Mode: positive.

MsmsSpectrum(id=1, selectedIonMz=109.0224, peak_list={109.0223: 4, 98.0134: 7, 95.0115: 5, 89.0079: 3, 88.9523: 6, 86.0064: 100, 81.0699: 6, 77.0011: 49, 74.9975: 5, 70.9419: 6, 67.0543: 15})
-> Unknown. RT 146 s.

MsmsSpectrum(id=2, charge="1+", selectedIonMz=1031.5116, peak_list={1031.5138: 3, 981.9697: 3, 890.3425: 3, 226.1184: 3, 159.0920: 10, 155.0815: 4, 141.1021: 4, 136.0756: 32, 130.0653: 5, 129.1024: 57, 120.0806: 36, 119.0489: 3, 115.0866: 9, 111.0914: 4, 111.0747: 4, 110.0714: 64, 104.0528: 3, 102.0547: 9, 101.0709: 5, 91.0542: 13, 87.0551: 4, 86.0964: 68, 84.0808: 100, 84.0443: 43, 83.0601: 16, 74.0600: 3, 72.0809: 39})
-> Small ions: 136.0756 C8H10NO+, 129.1024 C6H13N2O+, 120.0806 C8H10N+, 110.0714 C5H8N3+, 86.0964 C5H12N+, 84.0808 C5H10N+, 84.0443 C4H6NO+, 72.0809 C4H10N+. Often a marker: 136.0756 (tyrosine immonium), 120.0806 (phenylalanine immonium), 110.0714 (histidine immonium); isomers are possible. RT 146 s.

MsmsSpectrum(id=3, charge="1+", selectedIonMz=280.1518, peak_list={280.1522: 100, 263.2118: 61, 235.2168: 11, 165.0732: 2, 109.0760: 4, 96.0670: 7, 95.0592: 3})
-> Ion formula C13H23NNaO4+; adduct and structure open. Another ion of the same compound would help confirm this. RT 146 s.

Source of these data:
Instrument: Q Exactive
This injection: run type: blank; method: C8 reverse phase, positive mode, Q Exactive ddMS2
Dataset: Mice GIMap Small-Intestine Positive
Accession: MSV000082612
